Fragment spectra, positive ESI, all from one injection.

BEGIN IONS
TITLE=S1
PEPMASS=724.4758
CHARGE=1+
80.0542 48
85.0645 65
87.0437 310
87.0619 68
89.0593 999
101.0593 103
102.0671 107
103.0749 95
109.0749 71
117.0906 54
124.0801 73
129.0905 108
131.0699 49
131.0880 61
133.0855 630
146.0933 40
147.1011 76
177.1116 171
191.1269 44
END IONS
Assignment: Fragments with one fitting formula: 147.1011 C7H15O3+, 129.0905 C7H13O2+, 117.0906 C6H13O2+, 103.0749 C5H11O2+, 101.0593 C5H9O2+, 89.0593 C4H9O2+, 87.0437 C4H7O2+, 85.0645 C5H9O+. No confident formula. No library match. Retention time: 1844 s.

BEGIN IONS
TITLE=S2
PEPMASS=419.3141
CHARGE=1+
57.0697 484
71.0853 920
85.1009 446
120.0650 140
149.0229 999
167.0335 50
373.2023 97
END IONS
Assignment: Tentative formulas, best first: C26H43O4+ 0.74. If C26H43O4+: fragment formulas: 167.0335 C8H7O4+, 149.0229 C8H5O3+, 85.1009 C6H13+, 71.0853 C5H11+, 57.0697 C4H9+. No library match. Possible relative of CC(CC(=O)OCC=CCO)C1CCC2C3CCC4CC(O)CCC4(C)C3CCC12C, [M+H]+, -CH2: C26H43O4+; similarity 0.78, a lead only. Retention time: 1845 s.

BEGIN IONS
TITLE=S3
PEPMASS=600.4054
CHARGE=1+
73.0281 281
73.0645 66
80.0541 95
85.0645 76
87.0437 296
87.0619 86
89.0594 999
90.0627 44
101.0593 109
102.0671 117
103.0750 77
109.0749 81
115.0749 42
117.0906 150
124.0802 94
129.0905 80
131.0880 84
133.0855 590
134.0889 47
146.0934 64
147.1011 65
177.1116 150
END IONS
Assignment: Fragments with one fitting formula: 147.1011 C7H15O3+, 129.0905 C7H13O2+, 117.0906 C6H13O2+, 103.0750 C5H11O2+, 101.0593 C5H9O2+, 89.0594 C4H9O2+, 87.0437 C4H7O2+, 85.0645 C5H9O+, 73.0645 C4H9O+, 73.0281 C3H5O2+. No confident formula. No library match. Retention time: 1845 s.

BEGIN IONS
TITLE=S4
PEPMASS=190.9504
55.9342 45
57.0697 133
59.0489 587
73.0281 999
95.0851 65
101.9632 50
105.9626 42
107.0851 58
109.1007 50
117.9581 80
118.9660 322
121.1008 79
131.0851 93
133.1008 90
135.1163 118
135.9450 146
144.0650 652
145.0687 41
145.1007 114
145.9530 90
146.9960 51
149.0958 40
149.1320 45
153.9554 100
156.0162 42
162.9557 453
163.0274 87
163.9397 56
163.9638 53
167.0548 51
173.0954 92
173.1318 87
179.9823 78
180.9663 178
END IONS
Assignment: Neutral losses: CO to 162.9557. No confident formula. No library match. Retention time: 1846 s.

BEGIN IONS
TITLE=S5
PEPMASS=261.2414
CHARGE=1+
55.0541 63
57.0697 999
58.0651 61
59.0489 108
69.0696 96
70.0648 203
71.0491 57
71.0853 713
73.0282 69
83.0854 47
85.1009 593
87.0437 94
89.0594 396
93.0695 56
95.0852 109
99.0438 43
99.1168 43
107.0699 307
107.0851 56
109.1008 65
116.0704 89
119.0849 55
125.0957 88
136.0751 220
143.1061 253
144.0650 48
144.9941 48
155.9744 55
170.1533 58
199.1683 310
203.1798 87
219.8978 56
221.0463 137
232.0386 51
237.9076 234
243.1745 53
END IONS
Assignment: Fragments with one fitting formula: 107.0699 C4H11O3+, 89.0594 C4H9O2+, 85.1009 C6H13+, 71.0853 C5H11+, 59.0489 C3H7O+, 58.0651 C3H8N+, 57.0697 C4H9+, 55.0541 C4H7+. No confident formula. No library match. Retention time: 1846 s.

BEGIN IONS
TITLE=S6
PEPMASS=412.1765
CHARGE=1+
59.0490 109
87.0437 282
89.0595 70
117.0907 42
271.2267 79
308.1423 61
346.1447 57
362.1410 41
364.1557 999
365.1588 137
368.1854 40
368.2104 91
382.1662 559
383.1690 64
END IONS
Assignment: Neutral losses: CH2O to 382.1662. Fragments with one fitting formula: 89.0595 C4H9O2+, 87.0437 C4H7O2+, 59.0490 C3H7O+. Tentative formulas, best first: C22H27N3O3P+ 0.37. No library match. Retention time: 1847 s.

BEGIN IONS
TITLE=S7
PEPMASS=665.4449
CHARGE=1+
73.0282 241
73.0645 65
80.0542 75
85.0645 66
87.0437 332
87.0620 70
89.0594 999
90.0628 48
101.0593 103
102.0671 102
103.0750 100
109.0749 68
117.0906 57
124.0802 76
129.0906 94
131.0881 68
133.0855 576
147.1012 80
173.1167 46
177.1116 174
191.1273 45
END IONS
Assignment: Fragments with one fitting formula: 147.1012 C7H15O3+, 129.0906 C7H13O2+, 117.0906 C6H13O2+, 103.0750 C5H11O2+, 101.0593 C5H9O2+, 89.0594 C4H9O2+, 87.0437 C4H7O2+, 85.0645 C5H9O+, 73.0645 C4H9O+, 73.0282 C3H5O2+. Tentative formulas, best first: C34H65O12+ 0.45. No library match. Retention time: 1847 s.

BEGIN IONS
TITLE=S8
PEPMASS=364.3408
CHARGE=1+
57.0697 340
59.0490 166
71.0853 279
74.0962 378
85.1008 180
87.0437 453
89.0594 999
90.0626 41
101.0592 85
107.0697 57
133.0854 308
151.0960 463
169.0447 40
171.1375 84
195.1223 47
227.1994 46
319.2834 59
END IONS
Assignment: Best ion formula, uncertain: C20H46NO4+. Retention time: 1849 s.
Peak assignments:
  319.2834: C18H39O4+ (C2H7N lost)
  171.1375: C10H19O2+
  151.0960: C6H15O4+
  107.0697: C4H11O3+
  101.0592: C5H9O2+
  87.0437: C4H7O2+
  85.1008: C6H13+
  71.0853: C5H11+
  59.0490: C3H7O+
  57.0697: C4H9+

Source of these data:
Organism or sample type: Archangium primigenium
Mass spectrometer: Orbitrap Fusion
Method: Orbitrap Fusion
Project: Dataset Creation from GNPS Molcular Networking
